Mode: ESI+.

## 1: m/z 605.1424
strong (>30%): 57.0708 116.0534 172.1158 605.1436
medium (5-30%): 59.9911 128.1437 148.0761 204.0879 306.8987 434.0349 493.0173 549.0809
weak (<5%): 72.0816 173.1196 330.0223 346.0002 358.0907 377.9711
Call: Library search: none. Formula: undetermined. Neutral losses: C4H8 to 549.0809. Small ions: 128.1437 C8H18N+, 57.0708 C4H9+. Retention 2057 s.

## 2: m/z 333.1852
strong (>30%): 119.0860 [C9H11+] 166.9861 333.1854 [C23H25O2+ (precursor)]
medium (5-30%): 91.0550 [C7H7+] 105.0705 [C8H9+] 143.0858 [C11H11+]
weak (<5%): 105.0341 [C7H5O+] 120.0894 131.0862 157.1016 165.9785 167.0857 167.9889 169.1013 171.0804 173.0965 [C12H13O+] 197.9508 209.1327 [C16H17+]
Call: Ion formula C23H25O2+; adduct and structure open. This scan alone may not settle the call. (p = 0.94). Retention 1876 s.

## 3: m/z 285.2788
strong (>30%): 57.0708 [C4H9+] 69.0707 [C5H9+] 71.0863 [C5H11+] 85.1019 [C6H13+]
medium (5-30%): 55.0552 [C4H7+] 67.0549 [C5H7+] 81.0706 [C6H9+] 83.0863 [C6H11+] 89.0604 93.0703 [C7H9+] 95.0862 [C7H11+] 97.1019 [C7H13+] 103.0761 [C5H11O2+] 109.1017 [C8H13+] 117.0915 [C6H13O2+] 121.1013 [C9H13+] 222.0313 250.0636
Call: [M+H]+ of C18H36O2; a weak lead is stearic acid, CCCCCCCCCCCCCCCCCC(=O)O or something close to it. Likely class: Fatty Acyls. (p = 0.51). Retention 1942 s.
Possible structures for C18H36O2 [M+H]+ (probability): stearic acid, CCCCCCCCCCCCCCCCCC(=O)O (0.51) | ethyl hexadecanoate, CCCCCCCCCCCCCCCC(=O)OCC (0.06) | not listed (0.43)

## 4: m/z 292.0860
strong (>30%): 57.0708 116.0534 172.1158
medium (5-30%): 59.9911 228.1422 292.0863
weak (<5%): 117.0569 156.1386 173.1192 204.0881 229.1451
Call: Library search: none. Candidate ion formulas, none certain: C11H18NO6S+ (82% of fragment height). Neutral losses: C6H8O6 to 116.0534. Small ions: 57.0708 C4H9+. Retention 2651 s.

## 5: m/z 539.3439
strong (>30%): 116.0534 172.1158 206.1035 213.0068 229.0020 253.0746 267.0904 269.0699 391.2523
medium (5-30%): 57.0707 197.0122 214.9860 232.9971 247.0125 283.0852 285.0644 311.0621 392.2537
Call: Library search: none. Formula: undetermined. Small ions: 57.0707 C4H9+. Retention 2490 s.

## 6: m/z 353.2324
strong (>30%): 97.0655 [C6H9O+] 123.0809 [C8H11O+]
medium (5-30%): 57.0344 [C3H5O+] 69.0707 [C5H9+] 95.0863 [C7H11+] 99.0448 [C5H7O2+] 101.0604 [C5H9O2+] 109.1017 [C8H13+] 115.0759 [C6H11O2+] 119.0861 [C9H11+] 121.1017 [C9H13+] 137.0963 [C9H13O+] 141.0915 [C8H13O2+] 157.0864 [C8H13O3+] 159.1174 [C12H15+] 181.1227 [C11H17O2+]
weak (<5%): 55.0551 [C4H7+] 124.0844
Call: C20H33O5+; most likely C20H32O5 as [M+H]+. No structure assigned. (p = 0.82). Retention 1894 s.

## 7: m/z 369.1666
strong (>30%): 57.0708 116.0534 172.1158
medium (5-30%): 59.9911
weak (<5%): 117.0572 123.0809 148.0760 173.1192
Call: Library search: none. Candidate ion formulas, none certain: C14H29N2O7S+ (100% of fragment height). Small ions: 57.0708 C4H9+. Retention 1849 s.

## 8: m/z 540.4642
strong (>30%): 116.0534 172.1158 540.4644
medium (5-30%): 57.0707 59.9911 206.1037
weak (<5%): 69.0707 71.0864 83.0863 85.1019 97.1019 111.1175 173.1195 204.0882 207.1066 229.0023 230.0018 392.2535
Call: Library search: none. Formula: undetermined. Small ions: 83.0863 C6H11+, 69.0707 C5H9+, 57.0707 C4H9+. Retention 2594 s.

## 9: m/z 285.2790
strong (>30%): 57.0708 [C4H9+] 71.0864 [C5H11+] 85.1019 [C6H13+] 89.0604
medium (5-30%): 55.0551 [C4H7+] 69.0707 [C5H9+] 81.0706 [C6H9+] 83.0862 [C6H11+] 95.0862 [C7H11+] 97.0652 [C6H9O+] 97.1019 [C7H13+] 103.0760 [C5H11O2+] 109.1019 [C8H13+] 117.0916 [C6H13O2+] 121.1017 [C9H13+] 135.1172 [C10H15+] 285.2794 [C18H37O2+ (precursor)]
weak (<5%): 111.1172 [C8H15+]
Call: [M+H]+ of C18H36O2; a weak lead is stearic acid, CCCCCCCCCCCCCCCCCC(=O)O or something close to it. Likely class: Fatty Acyls. (p = 0.52). Retention 2066 s.
Possible structures for C18H36O2 [M+H]+ (probability): stearic acid, CCCCCCCCCCCCCCCCCC(=O)O (0.52) | ethyl hexadecanoate, CCCCCCCCCCCCCCCC(=O)OCC (0.06) | not listed (0.42)

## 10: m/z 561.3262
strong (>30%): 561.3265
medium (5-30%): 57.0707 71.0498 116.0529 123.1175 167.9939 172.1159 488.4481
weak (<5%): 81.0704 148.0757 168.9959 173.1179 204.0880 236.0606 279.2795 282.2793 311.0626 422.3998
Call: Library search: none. Formula: undetermined. Small ions: 81.0704 C6H9+, 57.0707 C4H9+. Retention 2440 s.

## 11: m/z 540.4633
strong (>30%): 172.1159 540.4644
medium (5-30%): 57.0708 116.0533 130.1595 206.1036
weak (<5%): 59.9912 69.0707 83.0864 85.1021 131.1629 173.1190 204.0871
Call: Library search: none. Candidate ion formulas, none certain: C33H66NS2+ (96% of fragment height). Small ions: 130.1595 C8H20N+, 69.0707 C5H9+, 57.0708 C4H9+. Retention 2652 s.

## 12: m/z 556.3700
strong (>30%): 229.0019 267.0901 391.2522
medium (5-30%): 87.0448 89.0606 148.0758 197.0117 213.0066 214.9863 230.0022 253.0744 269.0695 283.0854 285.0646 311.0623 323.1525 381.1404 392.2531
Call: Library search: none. Formula: undetermined. Small ions: 89.0606 C4H9O2+, 87.0448 C4H7O2+. Retention 2083 s.

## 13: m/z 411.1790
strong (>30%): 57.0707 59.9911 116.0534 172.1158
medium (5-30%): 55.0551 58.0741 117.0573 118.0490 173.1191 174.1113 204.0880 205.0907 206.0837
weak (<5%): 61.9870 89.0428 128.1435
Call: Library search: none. Formula: undetermined. Small ions: 118.0490 C4H8NO3+, 57.0707 C4H9+, 55.0551 C4H7+. Retention 2616 s.

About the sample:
Source given for the study: environmental samples
Study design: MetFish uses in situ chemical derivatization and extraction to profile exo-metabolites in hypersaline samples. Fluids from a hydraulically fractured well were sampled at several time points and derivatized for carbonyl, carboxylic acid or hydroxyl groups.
Sample metadata: method: hydroxyl derivatization; material: fracking fluid
Study: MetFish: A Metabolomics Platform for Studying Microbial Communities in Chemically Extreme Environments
